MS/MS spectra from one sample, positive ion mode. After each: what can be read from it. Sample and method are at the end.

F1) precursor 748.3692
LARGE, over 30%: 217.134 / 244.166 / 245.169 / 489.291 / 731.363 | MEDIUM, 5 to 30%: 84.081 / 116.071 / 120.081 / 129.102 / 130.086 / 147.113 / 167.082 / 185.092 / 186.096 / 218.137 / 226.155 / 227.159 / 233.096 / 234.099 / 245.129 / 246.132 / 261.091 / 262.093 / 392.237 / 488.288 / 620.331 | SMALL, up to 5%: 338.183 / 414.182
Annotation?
[M+H]+ of C35H53N7O9S; a weak lead is CSCCC(NC(=O)C(N)CCC(=O)O)C(=O)N1CCCC1C(=O)NC(Cc1ccccc1)C(=O)N1CCCC1C(=O)NC(CCCCN)C(=O)O or something close to it. Likely class: Polypeptides. (p = 0.66). Eluted at 338 s.
Peaks:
620.331 C27H50N5O9S+ (loss of C8H4N2)
245.129 C14H17N2O2+
244.166 C11H22N3O3+
234.099 C10H12N5O2+
226.155 C11H20N3O2+
217.134 C13H17N2O+
185.092 C8H13N2O3+
167.082 C8H11N2O2+
147.113 C6H15N2O2+
130.086 C6H12NO2+
129.102 C6H13N2O+
120.081 C8H10N+
116.071 C5H10NO2+
84.081 C5H10N+
Possible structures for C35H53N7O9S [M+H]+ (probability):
CSCCC(NC(=O)C(N)CCC(=O)O)C(=O)N1CCCC1C(=O)NC(Cc1ccccc1)C(=O)N1CCCC1C(=O)NC(CCCCN)C(=O)O: 66%
other: 34%

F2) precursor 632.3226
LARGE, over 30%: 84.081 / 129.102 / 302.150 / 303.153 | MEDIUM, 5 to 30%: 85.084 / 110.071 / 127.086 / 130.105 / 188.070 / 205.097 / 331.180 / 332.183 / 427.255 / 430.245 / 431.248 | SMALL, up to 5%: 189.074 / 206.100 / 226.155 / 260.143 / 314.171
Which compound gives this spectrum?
[M+H]+ of C30H45N7O6S; a weak lead is CSCCC(NC(=O)C(C)N)C(=O)NC(CCCCN)C(=O)N1CCCC1C(=O)NC(Cc1c[nH]c2ccccc12)C(=O)O or something close to it. (p = 0.67). Eluted at 339 s.
Peaks:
431.248 C23H35N4O2S+
427.255 C20H35N4O6+
332.183 C15H22N7O2+
314.171 C14H24N3O5+
303.153 C17H23N2OS+
205.097 C11H13N2O2+
129.102 C6H13N2O+
127.086 C6H11N2O+
110.071 C5H8N3+
84.081 C5H10N+
Possible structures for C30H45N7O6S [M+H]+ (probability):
CSCCC(NC(=O)C(C)N)C(=O)NC(CCCCN)C(=O)N1CCCC1C(=O)NC(Cc1c[nH]c2ccccc12)C(=O)O: 67%
other: 33%

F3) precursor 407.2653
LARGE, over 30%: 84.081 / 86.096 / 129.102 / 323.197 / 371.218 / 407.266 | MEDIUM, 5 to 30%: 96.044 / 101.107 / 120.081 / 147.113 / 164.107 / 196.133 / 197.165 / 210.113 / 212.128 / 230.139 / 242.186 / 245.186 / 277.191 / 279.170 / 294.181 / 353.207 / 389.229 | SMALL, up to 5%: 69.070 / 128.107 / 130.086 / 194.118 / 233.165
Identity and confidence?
[M+H]+ of C21H34N4O4; a weak lead is Ile-Lys-Phe, CCC(C)C(N)C(=O)NC(CCCCN)C(=O)NC(Cc1ccccc1)C(=O)O or something close to it. Likely class: Polypeptides. (p = 0.56). Eluted at 340 s.
Peaks:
407.266 C21H35N4O4+ (precursor)
323.197 C17H27N2O4+ (loss of C4H8N2)
294.181 C15H24N3O3+ (loss of C6H11NO)
279.170 C15H23N2O3+ (loss of C6H12N2O)
277.191 C16H25N2O2+ (loss of C5H10N2O2)
245.186 C12H25N2O3+ (loss of C9H10N2O)
242.186 C12H24N3O2+ (loss of C9H11NO2)
233.165 C14H21N2O+ (loss of C7H14N2O3)
230.139 C11H20NO4+ (loss of C10H15N3)
212.128 C11H18NO3+ (loss of C10H17N3O)
210.113 C11H16NO3+ (loss of C10H19N3O)
197.165 C11H21N2O+
196.133 C11H18NO2+
194.118 C11H16NO2+
164.107 C10H14NO+
147.113 C6H15N2O2+
130.086 C6H12NO2+
129.102 C6H13N2O+
120.081 C8H10N+
101.107 C5H13N2+
96.044 C5H6NO+
86.096 C5H12N+
84.081 C5H10N+
Possible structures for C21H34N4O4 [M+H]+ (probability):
Ile-Lys-Phe, CCC(C)C(N)C(=O)NC(CCCCN)C(=O)NC(Cc1ccccc1)C(=O)O: 56%
other: 44%

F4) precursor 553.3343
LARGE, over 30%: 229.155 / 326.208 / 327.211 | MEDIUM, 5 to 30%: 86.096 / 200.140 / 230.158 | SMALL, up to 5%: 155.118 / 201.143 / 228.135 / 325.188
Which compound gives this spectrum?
[M+H]+ of C26H44N6O7; a weak lead is CCC(C)C(NC(=O)C(N)CC(N)=O)C(=O)N1CCCC1C(=O)N1CCCC1C(=O)NC(CC(C)C)C(=O)O or something close to it. Likely class: Polypeptides. (p = 0.53). Eluted at 340 s.
Peaks:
326.208 C16H28N3O4+
229.155 C11H21N2O3+
200.140 C9H18N3O2+
86.096 C5H12N+
Possible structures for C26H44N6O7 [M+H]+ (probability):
CCC(C)C(NC(=O)C(N)CC(N)=O)C(=O)N1CCCC1C(=O)N1CCCC1C(=O)NC(CC(C)C)C(=O)O: 30%
CCC(C)C(NC(=O)C1CCCN1C(=O)C1CCCN1C(=O)C(NC(=O)C(N)CC(N)=O)C(C)CC)C(=O)O (in silico): 10%
other: 60%

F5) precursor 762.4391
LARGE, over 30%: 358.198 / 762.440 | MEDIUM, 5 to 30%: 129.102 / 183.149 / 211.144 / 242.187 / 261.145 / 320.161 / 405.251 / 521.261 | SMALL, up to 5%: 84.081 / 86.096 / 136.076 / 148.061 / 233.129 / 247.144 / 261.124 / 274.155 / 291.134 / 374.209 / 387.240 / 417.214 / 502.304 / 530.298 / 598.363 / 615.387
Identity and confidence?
[M+H]+ of C37H59N7O10; a weak lead is CC(C)CC(N)C(=O)NC(CCCCN)C(=O)NC(Cc1ccc(O)cc1)C(=O)N1CCCC1C(=O)NC(CC(C)C)C(=O)NC(CCC(=O)O)C(=O)O or something close to it. (p = 0.52). Eluted at 341 s.
Peaks:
762.440 C37H60N7O10+ (precursor)
274.155 C15H20N3O2+
261.124 C14H17N2O3+
242.187 C12H24N3O2+
233.129 C13H17N2O2+
211.144 C11H19N2O2+
183.149 C10H19N2O+
136.076 C8H10NO+
129.102 C6H13N2O+
86.096 C5H12N+
84.081 C5H10N+
Possible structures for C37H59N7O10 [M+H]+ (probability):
CC(C)CC(N)C(=O)NC(CCCCN)C(=O)NC(Cc1ccc(O)cc1)C(=O)N1CCCC1C(=O)NC(CC(C)C)C(=O)NC(CCC(=O)O)C(=O)O: 13%
other: 87%

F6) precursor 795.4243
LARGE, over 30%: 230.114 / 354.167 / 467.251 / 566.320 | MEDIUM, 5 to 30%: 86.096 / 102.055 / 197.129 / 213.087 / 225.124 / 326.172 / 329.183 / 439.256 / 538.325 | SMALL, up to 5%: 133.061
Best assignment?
C36H59N8O12+; most likely C36H58N8O12 as [M+H]+. No structure assigned. (p = 0.73). Eluted at 341 s.
Peaks:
354.167 C17H20N7O2+
225.124 C11H17N2O3+
197.129 C10H17N2O2+
102.055 C4H8NO2+
86.096 C5H12N+

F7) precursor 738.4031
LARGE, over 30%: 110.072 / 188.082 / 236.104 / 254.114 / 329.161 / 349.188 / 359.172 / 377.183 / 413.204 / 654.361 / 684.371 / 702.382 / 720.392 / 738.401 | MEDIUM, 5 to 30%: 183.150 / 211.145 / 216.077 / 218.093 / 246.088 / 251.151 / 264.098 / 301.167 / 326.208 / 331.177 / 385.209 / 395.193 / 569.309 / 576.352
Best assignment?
C34H56N7O11+; most likely C34H55N7O11 as [M+H]+. No structure assigned. This scan alone may not settle the call. (p = 0.72). Eluted at 348 s.
Peaks:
738.401 C34H56N7O11+ (precursor)
720.392 C34H54N7O10+ (loss of H2O)
702.382 C34H52N7O9+ (loss of 2 H2O)
684.371 C34H50N7O8+ (loss of 3 H2O)
569.309 C31H43N3O7+•
395.193 C18H27N4O6+
385.209 C17H29N4O6+
359.172 C18H23N4O4+
349.188 C17H25N4O4+
331.177 C17H23N4O3+
329.161 C17H21N4O3+
301.167 C16H21N4O2+
251.151 C12H19N4O2+
246.088 C12H12N3O3+
236.104 C11H14N3O3+
218.093 C11H12N3O2+
216.077 C11H10N3O2+
211.145 C11H19N2O2+
188.082 C10H10N3O+
183.150 C10H19N2O+
110.072 C5H8N3+

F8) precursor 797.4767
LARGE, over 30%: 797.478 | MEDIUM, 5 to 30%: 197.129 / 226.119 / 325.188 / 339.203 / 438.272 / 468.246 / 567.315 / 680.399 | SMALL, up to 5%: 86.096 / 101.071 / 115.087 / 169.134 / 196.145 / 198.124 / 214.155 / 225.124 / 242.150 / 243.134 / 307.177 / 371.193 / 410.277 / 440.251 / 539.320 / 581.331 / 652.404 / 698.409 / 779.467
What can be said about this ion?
C37H65N8O11+; most likely C37H64N8O11 as [M+H]+. No structure assigned. (p = 0.84). Eluted at 348 s.
Peaks:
797.478 C37H65N8O11+ (precursor)
779.467 C37H63N8O10+ (loss of H2O)
698.409 C32H56N7O10+ (loss of C5H9NO)
581.331 C31H49O10+
438.272 C23H38N2O6+•
410.277 C20H36N5O4+
371.193 C17H23N8O2+
307.177 C15H23N4O3+
242.150 C11H20N3O3+
226.119 C10H16N3O3+
225.124 C11H17N2O3+
214.155 C10H20N3O2+
198.124 C9H16N3O2+
197.129 C10H17N2O2+
196.145 C10H18N3O+
169.134 C9H17N2O+
115.087 C5H11N2O+
101.071 C4H9N2O+
86.096 C5H12N+

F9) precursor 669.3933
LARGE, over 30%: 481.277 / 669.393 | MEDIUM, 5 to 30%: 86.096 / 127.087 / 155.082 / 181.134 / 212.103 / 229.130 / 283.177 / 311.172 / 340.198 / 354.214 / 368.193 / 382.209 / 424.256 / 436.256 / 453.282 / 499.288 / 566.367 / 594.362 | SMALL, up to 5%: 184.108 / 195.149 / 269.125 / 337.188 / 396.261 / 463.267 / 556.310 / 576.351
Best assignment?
C30H53N8O9+; most likely C30H52N8O9 as [M+H]+. No structure assigned. Likely class: Polypeptides. (p = 0.87). Eluted at 348 s.
Peaks:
669.393 C30H53N8O9+ (precursor)
594.362 C28H48N7O7+ (loss of C2H5NO2)
576.351 C28H46N7O6+ (loss of C2H7NO3)
566.367 C27H48N7O6+ (loss of C3H5NO3)
556.310 C24H42N7O8+ (loss of C6H11NO)
499.288 C22H39N6O7+ (loss of C8H14N2O2)
481.277 C22H37N6O6+ (loss of C8H16N2O3)
463.267 C22H35N6O5+
453.282 C21H37N6O5+
436.256 C21H34N5O5+
424.256 C20H34N5O5+
382.209 C17H28N5O5+
368.193 C16H26N5O5+
354.214 C16H28N5O4+
340.198 C15H26N5O4+
283.177 C13H23N4O3+
229.130 C9H17N4O3+
212.103 C9H14N3O3+
195.149 C11H19N2O+
184.108 C8H14N3O2+
181.134 C10H17N2O+
155.082 C7H11N2O2+
127.087 C6H11N2O+
86.096 C5H12N+

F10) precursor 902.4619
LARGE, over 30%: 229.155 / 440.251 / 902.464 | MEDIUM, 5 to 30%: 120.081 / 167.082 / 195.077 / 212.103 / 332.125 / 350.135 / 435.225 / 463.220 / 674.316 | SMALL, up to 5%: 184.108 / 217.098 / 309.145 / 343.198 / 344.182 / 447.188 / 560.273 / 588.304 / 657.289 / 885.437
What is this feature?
[M+H]+ of C42H63N9O13; a weak lead is CCC(C)C(NC(=O)C1CCCN1C(=O)C(CC(N)=O)NC(=O)C1CCCN1C(=O)C(NC(=O)C(CC(=O)O)NC(=O)C(CO)NC(=O)C(N)Cc1ccccc1)C(C)CC)C(=O)O or something close to it. Likely class: Peptidomimetics. (p = 0.50). Eluted at 349 s.
Peaks:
902.464 C42H64N9O13+ (precursor)
588.304 C30H38N9O4+
344.182 C16H22N7O2+
229.155 C11H21N2O3+
212.103 C9H14N3O3+
195.077 C9H11N2O3+
184.108 C8H14N3O2+
167.082 C8H11N2O2+
120.081 C8H10N+
Possible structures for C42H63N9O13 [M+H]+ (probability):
CCC(C)C(NC(=O)C1CCCN1C(=O)C(CC(N)=O)NC(=O)C1CCCN1C(=O)C(NC(=O)C(CC(=O)O)NC(=O)C(CO)NC(=O)C(N)Cc1ccccc1)C(C)CC)C(=O)O: 28%
other: 72%

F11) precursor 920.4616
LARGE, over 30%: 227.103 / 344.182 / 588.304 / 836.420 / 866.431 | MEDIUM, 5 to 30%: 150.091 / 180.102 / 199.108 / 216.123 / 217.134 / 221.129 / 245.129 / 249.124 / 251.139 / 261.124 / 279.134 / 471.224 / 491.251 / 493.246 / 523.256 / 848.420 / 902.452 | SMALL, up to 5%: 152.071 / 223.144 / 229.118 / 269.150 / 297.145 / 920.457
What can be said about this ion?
Neutral losses: 3 H2O to 866.431. Fragments with one fitting formula: 150.091 C9H12NO+. Eluted at 351 s.

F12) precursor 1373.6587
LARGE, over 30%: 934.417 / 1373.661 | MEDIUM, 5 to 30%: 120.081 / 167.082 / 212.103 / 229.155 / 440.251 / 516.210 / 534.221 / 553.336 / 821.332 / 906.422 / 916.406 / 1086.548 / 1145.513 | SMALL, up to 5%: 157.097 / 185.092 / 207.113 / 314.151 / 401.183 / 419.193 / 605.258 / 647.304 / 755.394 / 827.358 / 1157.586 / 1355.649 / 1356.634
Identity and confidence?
Fragments with one fitting formula: 167.082 C8H11N2O2+, 120.081 C8H10N+. Eluted at 351 s.

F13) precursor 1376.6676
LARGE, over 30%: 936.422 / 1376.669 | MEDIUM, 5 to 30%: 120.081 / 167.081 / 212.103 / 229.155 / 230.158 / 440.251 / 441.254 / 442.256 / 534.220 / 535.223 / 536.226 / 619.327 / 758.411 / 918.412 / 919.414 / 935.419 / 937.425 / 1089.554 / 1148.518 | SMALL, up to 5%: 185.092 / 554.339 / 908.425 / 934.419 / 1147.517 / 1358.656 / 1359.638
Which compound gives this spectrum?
Neutral losses: NH3 to 1359.638, H2O to 1358.656. Fragments with one fitting formula: 167.081 C8H11N2O2+, 120.081 C8H10N+. Eluted at 352 s.

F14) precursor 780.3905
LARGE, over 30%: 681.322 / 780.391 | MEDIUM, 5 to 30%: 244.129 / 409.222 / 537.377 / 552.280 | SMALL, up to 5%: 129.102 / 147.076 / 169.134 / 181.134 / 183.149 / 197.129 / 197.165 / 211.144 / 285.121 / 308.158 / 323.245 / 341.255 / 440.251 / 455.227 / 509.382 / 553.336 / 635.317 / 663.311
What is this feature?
C37H55N7NaO10+; most likely C37H55N7O10 as [M+Na]+. No structure assigned. This scan alone may not settle the call. (p = 0.85). Eluted at 354 s.
Peaks:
780.391 C37H55N7NaO10+ (precursor)
663.311 C32H44N6NaO8+ (loss of C5H11NO2)
183.149 C10H19N2O+
147.076 C5H11N2O3+
Possible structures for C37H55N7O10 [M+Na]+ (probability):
CC(NC(=O)C(N)C(C)C)C(=O)N1CCCC1C(=O)NC(Cc1ccccc1)C(=O)N1CCCC1C(=O)NC(CCC(=O)O)C(=O)NC(C(=O)O)C(C)C (in silico): 17%
other: 83%

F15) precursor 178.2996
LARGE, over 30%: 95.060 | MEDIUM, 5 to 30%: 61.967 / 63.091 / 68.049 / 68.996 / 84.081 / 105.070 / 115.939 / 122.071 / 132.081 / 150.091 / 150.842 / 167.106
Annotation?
No annotation. Eluted at 355 s.

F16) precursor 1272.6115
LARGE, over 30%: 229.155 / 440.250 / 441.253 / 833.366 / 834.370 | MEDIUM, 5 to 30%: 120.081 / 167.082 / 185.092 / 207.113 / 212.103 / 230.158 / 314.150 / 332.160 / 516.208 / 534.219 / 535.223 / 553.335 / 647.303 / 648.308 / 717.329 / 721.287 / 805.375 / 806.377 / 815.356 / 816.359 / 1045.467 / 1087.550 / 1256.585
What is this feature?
Fragments with one fitting formula: 167.082 C8H11N2O2+, 120.081 C8H10N+. Eluted at 355 s.

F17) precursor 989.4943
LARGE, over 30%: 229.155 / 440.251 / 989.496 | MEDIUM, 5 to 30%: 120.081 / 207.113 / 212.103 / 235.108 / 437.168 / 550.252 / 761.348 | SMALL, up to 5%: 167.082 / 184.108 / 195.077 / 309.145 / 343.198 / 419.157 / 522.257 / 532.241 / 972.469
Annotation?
C45H69N10O15+; most likely C45H68N10O15 as [M+H]+. No structure assigned. (p = 0.85). Eluted at 355 s.
Peaks:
989.496 C45H69N10O15+ (precursor)
972.469 C45H66N9O15+ (loss of NH3)
550.252 C26H32N9O5+
419.157 C20H19N8O3+
235.108 C12H15N2O3+
229.155 C11H21N2O3+
212.103 C9H14N3O3+
207.113 C11H15N2O2+
167.082 C8H11N2O2+
120.081 C8H10N+

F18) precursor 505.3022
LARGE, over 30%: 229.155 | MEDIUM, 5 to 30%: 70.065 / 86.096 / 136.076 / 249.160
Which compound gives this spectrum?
[M+H]+ of C26H40N4O6; a weak lead is CCC(C)C(NC(=O)C1CCCN1C(=O)C(NC(=O)C(N)Cc1ccc(O)cc1)C(C)CC)C(=O)O or something close to it. (p = 0.53). Eluted at 358 s.
Peaks:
249.160 C14H21N2O2+
229.155 C11H21N2O3+
136.076 C8H10NO+
86.096 C5H12N+
70.065 C4H8N+

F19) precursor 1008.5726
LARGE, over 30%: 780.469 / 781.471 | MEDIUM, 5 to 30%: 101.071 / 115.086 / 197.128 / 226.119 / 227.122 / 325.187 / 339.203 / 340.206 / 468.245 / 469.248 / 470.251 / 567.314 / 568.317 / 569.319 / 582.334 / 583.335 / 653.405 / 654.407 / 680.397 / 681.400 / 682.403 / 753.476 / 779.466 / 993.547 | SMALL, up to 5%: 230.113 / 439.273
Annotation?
Best ion formula, uncertain: C46H78N11O14+. (p = 0.60). Eluted at 359 s.
Peaks:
681.400 C24H57N8O14+
653.405 C23H57N8O13+
582.334 C24H48N5O11+
568.317 C19H42N11O9+
340.206 C25H26N+
230.113 C9H16N3O4+
226.119 C10H16N3O3+
197.128 C10H17N2O2+
115.086 C5H11N2O+
101.071 C4H9N2O+

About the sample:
Source: Bifidobacterium longum
Acquired on: Orbitrap Fusion Lumos
Preparation in this study: Culture extracted with methanol-water (4:1); reverse-phase C18 LC-MS, positive electrospray, Orbitrap Fusion Lumos.
Method: C18 reverse phase, positive ESI, Orbitrap Fusion Lumos
Treatment: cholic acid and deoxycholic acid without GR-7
Extract: methanol-water (4:1)
Time: 8 hours
Material: culture
Project: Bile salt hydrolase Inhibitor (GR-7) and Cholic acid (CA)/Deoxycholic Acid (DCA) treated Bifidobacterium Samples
